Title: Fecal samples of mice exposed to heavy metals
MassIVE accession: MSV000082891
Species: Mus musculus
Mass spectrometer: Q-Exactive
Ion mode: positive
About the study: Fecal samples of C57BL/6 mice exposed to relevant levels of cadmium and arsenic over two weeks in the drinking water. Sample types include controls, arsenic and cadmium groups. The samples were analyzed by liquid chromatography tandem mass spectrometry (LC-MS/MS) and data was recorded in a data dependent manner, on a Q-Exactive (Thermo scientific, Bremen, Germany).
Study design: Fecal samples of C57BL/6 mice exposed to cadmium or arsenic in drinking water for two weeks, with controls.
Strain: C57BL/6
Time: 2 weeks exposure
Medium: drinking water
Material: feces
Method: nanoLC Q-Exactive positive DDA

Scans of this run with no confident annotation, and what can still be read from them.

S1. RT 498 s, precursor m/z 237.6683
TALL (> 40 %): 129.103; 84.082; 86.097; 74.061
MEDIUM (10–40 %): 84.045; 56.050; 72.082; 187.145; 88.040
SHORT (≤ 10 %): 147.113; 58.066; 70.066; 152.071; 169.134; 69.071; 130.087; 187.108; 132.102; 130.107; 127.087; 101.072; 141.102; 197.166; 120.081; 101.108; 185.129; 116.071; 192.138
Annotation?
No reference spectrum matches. Formula: undetermined.

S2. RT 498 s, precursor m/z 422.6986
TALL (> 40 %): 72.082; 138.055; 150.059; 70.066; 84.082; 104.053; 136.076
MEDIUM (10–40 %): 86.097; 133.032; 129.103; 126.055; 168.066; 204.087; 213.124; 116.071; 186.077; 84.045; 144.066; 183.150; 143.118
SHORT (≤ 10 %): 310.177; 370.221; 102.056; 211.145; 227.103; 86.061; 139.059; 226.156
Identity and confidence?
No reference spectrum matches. Formula: undetermined. Small ions: 144.066 C6H10NO3+, 116.071 C5H10NO2+, 102.056 C4H8NO2+, 86.097 C5H12N+, 86.061 C4H8NO+, 84.082 C5H10N+, 84.045 C4H6NO+, 72.082 C4H10N+, 70.066 C4H8N+. Often a marker: 86.097 (leucine or isoleucine immonium), 84.082 (lysine or pipecolate immonium), 70.066 (proline immonium); isomers are possible.

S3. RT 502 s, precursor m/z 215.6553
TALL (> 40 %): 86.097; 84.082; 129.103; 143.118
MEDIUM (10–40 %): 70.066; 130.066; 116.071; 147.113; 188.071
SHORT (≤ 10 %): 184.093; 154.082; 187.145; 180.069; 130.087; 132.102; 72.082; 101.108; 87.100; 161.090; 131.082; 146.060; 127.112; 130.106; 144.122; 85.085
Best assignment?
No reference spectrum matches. Formula: undetermined.

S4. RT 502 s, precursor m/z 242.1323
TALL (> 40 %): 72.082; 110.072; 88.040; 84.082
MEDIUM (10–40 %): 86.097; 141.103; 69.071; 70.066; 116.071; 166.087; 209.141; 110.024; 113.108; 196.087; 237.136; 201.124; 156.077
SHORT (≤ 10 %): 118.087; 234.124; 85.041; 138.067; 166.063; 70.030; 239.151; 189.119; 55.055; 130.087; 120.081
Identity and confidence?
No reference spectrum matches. Formula: undetermined. Small ions: 138.067 C6H8N3O+, 120.081 C8H10N+, 113.108 C6H13N2+, 86.097 C5H12N+, 85.041 C3H5N2O+, 84.082 C5H10N+, 72.082 C4H10N+, 70.066 C4H8N+, 70.030 C3H4NO+, 69.071 C5H9+, 55.055 C4H7+. Often a marker: 86.097 (leucine or isoleucine immonium), 84.082 (lysine or pipecolate immonium), 70.066 (proline immonium); isomers are possible.

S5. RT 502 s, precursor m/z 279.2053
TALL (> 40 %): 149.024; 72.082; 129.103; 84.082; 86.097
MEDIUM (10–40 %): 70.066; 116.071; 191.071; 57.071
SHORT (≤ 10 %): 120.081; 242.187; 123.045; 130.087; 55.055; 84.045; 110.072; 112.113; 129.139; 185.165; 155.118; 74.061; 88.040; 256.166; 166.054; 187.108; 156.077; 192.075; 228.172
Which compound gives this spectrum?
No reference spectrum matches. Formula: undetermined. Small ions: 129.139 C7H17N2+, 120.081 C8H10N+, 116.071 C5H10NO2+, 112.113 C7H14N+, 86.097 C5H12N+, 84.082 C5H10N+, 84.045 C4H6NO+, 72.082 C4H10N+, 70.066 C4H8N+, 57.071 C4H9+, 55.055 C4H7+. Often a marker: 86.097 (leucine or isoleucine immonium), 84.082 (lysine or pipecolate immonium), 70.066 (proline immonium); isomers are possible.

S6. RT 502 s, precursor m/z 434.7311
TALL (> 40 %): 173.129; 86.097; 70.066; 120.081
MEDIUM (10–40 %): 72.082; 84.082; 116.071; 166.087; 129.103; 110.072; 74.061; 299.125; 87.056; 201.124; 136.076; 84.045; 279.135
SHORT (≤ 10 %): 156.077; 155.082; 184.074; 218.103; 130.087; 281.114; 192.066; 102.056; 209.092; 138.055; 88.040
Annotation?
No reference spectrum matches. Formula: undetermined. Small ions: 156.077 C6H10N3O2+, 120.081 C8H10N+, 116.071 C5H10NO2+, 102.056 C4H8NO2+, 88.040 C3H6NO2+, 87.056 C3H7N2O+, 86.097 C5H12N+, 84.082 C5H10N+, 84.045 C4H6NO+, 74.061 C3H8NO+, 72.082 C4H10N+, 70.066 C4H8N+. Often a marker: 120.081 (phenylalanine immonium), 84.082 (lysine or pipecolate immonium), 70.066 (proline immonium); isomers are possible.

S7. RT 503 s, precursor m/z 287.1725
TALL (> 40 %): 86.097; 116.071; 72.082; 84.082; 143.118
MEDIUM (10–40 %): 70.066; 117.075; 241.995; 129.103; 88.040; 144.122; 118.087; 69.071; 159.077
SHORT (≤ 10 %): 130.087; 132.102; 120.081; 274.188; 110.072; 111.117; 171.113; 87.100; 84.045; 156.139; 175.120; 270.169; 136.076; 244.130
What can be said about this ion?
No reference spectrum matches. Ranked ion formulas (unconfirmed): C12H23N4O4+ 0.15. Small ions: 159.077 C6H11N2O3+, 120.081 C8H10N+, 118.087 C5H12NO2+, 116.071 C5H10NO2+, 111.117 C8H15+, 88.040 C3H6NO2+, 86.097 C5H12N+, 84.082 C5H10N+, 84.045 C4H6NO+, 72.082 C4H10N+, 70.066 C4H8N+, 69.071 C5H9+. Often a marker: 86.097 (leucine or isoleucine immonium), 84.082 (lysine or pipecolate immonium), 70.066 (proline immonium); isomers are possible.

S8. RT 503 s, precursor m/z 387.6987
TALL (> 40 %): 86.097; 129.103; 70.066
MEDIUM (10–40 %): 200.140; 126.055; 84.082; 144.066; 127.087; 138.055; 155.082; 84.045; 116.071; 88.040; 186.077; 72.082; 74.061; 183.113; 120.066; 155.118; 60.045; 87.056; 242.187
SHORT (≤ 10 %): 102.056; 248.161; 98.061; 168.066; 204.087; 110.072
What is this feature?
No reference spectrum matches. Formula: undetermined. Small ions: 144.066 C6H10NO3+, 120.066 C4H10NO3+, 116.071 C5H10NO2+, 110.072 C5H8N3+, 102.056 C4H8NO2+, 98.061 C5H8NO+, 88.040 C3H6NO2+, 87.056 C3H7N2O+, 86.097 C5H12N+, 84.082 C5H10N+, 84.045 C4H6NO+, 74.061 C3H8NO+, 72.082 C4H10N+, 70.066 C4H8N+, 60.045 C2H6NO+. Often a marker: 86.097 (leucine or isoleucine immonium), 84.082 (lysine or pipecolate immonium), 84.045 (glutamate or glutamine fragment); isomers are possible.

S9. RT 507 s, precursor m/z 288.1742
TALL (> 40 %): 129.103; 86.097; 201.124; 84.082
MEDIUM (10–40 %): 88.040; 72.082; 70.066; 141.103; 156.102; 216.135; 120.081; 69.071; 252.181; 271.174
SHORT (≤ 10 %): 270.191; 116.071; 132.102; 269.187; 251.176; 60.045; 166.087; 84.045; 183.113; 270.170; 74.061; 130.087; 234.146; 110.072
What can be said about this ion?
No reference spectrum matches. Formula: undetermined. Small ions: 120.081 C8H10N+, 116.071 C5H10NO2+, 88.040 C3H6NO2+, 86.097 C5H12N+, 84.082 C5H10N+, 84.045 C4H6NO+, 74.061 C3H8NO+, 72.082 C4H10N+, 70.066 C4H8N+, 69.071 C5H9+, 60.045 C2H6NO+. Often a marker: 86.097 (leucine or isoleucine immonium), 84.082 (lysine or pipecolate immonium), 70.066 (proline immonium); isomers are possible.

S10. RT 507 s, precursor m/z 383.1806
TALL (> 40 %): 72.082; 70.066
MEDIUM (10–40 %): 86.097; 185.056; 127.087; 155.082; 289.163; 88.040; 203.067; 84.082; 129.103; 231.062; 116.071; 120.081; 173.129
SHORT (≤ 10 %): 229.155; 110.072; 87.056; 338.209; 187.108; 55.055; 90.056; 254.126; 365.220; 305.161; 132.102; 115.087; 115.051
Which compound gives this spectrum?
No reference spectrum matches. Formula: undetermined. Small ions: 120.081 C8H10N+, 116.071 C5H10NO2+, 110.072 C5H8N3+, 90.056 C3H8NO2+, 88.040 C3H6NO2+, 87.056 C3H7N2O+, 86.097 C5H12N+, 84.082 C5H10N+, 72.082 C4H10N+, 70.066 C4H8N+, 55.055 C4H7+. Often a marker: 86.097 (leucine or isoleucine immonium), 84.082 (lysine or pipecolate immonium), 70.066 (proline immonium); isomers are possible.

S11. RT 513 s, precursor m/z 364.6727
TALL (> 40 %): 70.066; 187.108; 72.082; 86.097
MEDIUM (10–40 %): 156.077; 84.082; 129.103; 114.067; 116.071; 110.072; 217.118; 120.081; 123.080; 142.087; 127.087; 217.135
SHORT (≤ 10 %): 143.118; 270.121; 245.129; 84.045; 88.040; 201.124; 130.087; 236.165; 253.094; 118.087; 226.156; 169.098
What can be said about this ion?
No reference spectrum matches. Formula: undetermined. Small ions: 156.077 C6H10N3O2+, 120.081 C8H10N+, 118.087 C5H12NO2+, 116.071 C5H10NO2+, 88.040 C3H6NO2+, 86.097 C5H12N+, 84.082 C5H10N+, 84.045 C4H6NO+, 72.082 C4H10N+, 70.066 C4H8N+. Often a marker: 120.081 (phenylalanine immonium), 86.097 (leucine or isoleucine immonium), 84.082 (lysine or pipecolate immonium); isomers are possible.

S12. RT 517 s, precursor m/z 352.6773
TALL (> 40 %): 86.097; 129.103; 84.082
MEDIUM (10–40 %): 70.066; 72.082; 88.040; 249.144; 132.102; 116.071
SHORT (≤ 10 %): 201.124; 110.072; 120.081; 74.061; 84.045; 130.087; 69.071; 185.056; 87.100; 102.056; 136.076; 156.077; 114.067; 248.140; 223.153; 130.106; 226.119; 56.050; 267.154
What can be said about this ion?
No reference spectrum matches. Formula: undetermined. Small ions: 120.081 C8H10N+, 116.071 C5H10NO2+, 102.056 C4H8NO2+, 88.040 C3H6NO2+, 86.097 C5H12N+, 84.082 C5H10N+, 84.045 C4H6NO+, 74.061 C3H8NO+, 72.082 C4H10N+, 70.066 C4H8N+, 69.071 C5H9+. Often a marker: 86.097 (leucine or isoleucine immonium), 84.082 (lysine or pipecolate immonium), 70.066 (proline immonium); isomers are possible.

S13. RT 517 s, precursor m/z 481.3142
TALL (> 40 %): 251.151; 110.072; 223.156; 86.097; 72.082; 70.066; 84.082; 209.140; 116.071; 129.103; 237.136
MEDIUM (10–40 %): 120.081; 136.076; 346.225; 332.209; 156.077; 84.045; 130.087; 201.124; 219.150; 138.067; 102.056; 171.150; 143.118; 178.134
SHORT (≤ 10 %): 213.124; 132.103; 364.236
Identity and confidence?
Likely formula C23H40N6O5 ([M+H]+, ion C23H41N6O5+).
Assigned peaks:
- 70.066: C4H8N+
- 72.082: C4H10N+
- 84.045: C4H6NO+
- 84.082: C5H10N+
- 86.097: C5H12N+
- 102.056: C4H8NO2+
- 110.072: C5H8N3+
- 116.071: C5H10NO2+
- 120.081: C8H10N+
- 129.103: C6H13N2O+
- 130.087: C6H12NO2+
- 132.103: C6H14NO2+
- 136.076: C8H10NO+
- 138.067: C6H8N3O+
- 143.118: C7H15N2O+
- 156.077: C6H10N3O2+
- 171.150: C9H19N2O+
- 178.134: C10H16N3+
- 201.124: C9H17N2O3+
- 213.124: C10H17N2O3+
- 219.150: C13H19N2O+
- 237.136: C11H17N4O2+
- 251.151: C12H19N4O2+
- 332.209: C17H26N5O2+
- 346.225: C18H28N5O2+
- 364.236: C18H30N5O3+

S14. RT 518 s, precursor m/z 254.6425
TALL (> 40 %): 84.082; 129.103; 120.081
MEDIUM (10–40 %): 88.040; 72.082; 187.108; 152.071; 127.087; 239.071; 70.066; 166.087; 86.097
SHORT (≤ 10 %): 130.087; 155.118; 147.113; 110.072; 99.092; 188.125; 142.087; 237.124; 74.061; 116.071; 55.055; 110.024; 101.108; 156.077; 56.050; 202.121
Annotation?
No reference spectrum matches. Formula: undetermined.

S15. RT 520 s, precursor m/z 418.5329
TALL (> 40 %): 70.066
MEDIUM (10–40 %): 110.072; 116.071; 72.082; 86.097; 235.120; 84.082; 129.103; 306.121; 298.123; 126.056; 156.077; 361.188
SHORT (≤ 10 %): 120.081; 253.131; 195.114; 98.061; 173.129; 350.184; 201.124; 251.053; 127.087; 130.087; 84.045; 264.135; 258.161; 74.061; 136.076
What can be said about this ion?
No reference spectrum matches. Formula: undetermined. Small ions: 156.077 C6H10N3O2+, 120.081 C8H10N+, 116.071 C5H10NO2+, 98.061 C5H8NO+, 86.097 C5H12N+, 84.082 C5H10N+, 84.045 C4H6NO+, 72.082 C4H10N+, 70.066 C4H8N+. Often a marker: 86.097 (leucine or isoleucine immonium), 84.082 (lysine or pipecolate immonium), 70.066 (proline immonium); isomers are possible.

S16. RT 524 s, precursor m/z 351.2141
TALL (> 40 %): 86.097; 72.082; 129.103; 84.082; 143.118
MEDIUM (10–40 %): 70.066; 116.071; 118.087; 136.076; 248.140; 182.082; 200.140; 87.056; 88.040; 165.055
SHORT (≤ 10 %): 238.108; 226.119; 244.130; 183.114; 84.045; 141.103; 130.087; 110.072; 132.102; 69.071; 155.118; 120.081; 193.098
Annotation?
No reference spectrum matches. Ranked ion formulas (unconfirmed): C15H31N2O7+ 0.13. Small ions: 120.081 C8H10N+, 118.087 C5H12NO2+, 116.071 C5H10NO2+, 88.040 C3H6NO2+, 87.056 C3H7N2O+, 86.097 C5H12N+, 84.082 C5H10N+, 84.045 C4H6NO+, 72.082 C4H10N+, 70.066 C4H8N+, 69.071 C5H9+. Often a marker: 86.097 (leucine or isoleucine immonium), 84.082 (lysine or pipecolate immonium), 70.066 (proline immonium); isomers are possible.

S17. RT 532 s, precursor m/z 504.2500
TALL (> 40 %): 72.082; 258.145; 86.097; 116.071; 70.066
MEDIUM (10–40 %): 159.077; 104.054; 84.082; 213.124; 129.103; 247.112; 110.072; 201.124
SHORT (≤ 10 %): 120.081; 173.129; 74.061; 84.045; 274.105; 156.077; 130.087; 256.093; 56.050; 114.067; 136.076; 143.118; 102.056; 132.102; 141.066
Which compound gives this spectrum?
Ion formula probably C21H38N5O7S+.
Assigned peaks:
- 56.050: C3H6N+
- 70.066: C4H8N+
- 72.082: C4H10N+
- 74.061: C3H8NO+
- 84.045: C4H6NO+
- 84.082: C5H10N+
- 86.097: C5H12N+
- 102.056: C4H8NO2+
- 104.054: C4H10NS+
- 110.072: C5H8N3+
- 114.067: C4H8N3O+
- 116.071: C5H10NO2+
- 120.081: C8H10N+
- 129.103: C6H13N2O+
- 130.087: C6H12NO2+
- 136.076: C8H10NO+
- 143.118: C7H15N2O+
- 156.077: C6H10N3O2+
- 159.077: C6H11N2O3+
- 173.129: C8H17N2O2+
- 201.124: C9H17N2O3+
- 213.124: C10H17N2O3+
- 256.093: C10H14N3O5+
- 258.145: C11H20N3O4+
- 274.105: C10H16N3O6+

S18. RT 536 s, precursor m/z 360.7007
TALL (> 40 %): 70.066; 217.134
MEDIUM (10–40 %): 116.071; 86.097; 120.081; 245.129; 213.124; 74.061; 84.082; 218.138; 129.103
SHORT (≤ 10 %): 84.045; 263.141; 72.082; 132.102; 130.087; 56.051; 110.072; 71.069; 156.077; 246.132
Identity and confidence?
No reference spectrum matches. Formula: undetermined. Small ions: 120.081 C8H10N+, 116.071 C5H10NO2+, 86.097 C5H12N+, 84.082 C5H10N+, 84.045 C4H6NO+, 74.061 C3H8NO+, 72.082 C4H10N+, 70.066 C4H8N+. Often a marker: 120.081 (phenylalanine immonium), 86.097 (leucine or isoleucine immonium), 84.082 (lysine or pipecolate immonium); isomers are possible.

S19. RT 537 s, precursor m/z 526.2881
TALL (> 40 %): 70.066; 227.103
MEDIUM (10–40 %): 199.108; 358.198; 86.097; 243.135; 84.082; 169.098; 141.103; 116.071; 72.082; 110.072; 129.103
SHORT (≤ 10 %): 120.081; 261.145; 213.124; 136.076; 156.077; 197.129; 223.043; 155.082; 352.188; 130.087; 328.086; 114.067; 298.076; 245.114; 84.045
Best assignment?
Likely formula C22H41N5O8 ([M+Na]+, ion C22H41N5NaO8+). Another ion of the same compound would help confirm this.
Assigned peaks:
- 70.066: C4H8N+
- 72.082: C4H10N+
- 84.045: C4H6NO+
- 84.082: C5H10N+
- 86.097: C5H12N+
- 110.072: C5H8N3+
- 114.067: C4H8N3O+
- 116.071: C5H10NO2+
- 120.081: C8H10N+
- 129.103: C6H13N2O+
- 130.087: C6H12NO2+
- 136.076: C8H10NO+
- 141.103: C7H13N2O+
- 155.082: C7H11N2O2+
- 156.077: C6H10N3O2+
- 169.098: C8H13N2O2+
- 197.129: C10H17N2O2+
- 199.108: C9H15N2O3+
- 213.124: C10H17N2O3+
- 223.043: C5H12NaO8+
- 227.103: C10H15N2O4+
- 243.135: C11H19N2O4+
- 245.114: C10H17N2O5+
- 261.145: C11H21N2O5+
- 328.086: C9H15N5NaO7+
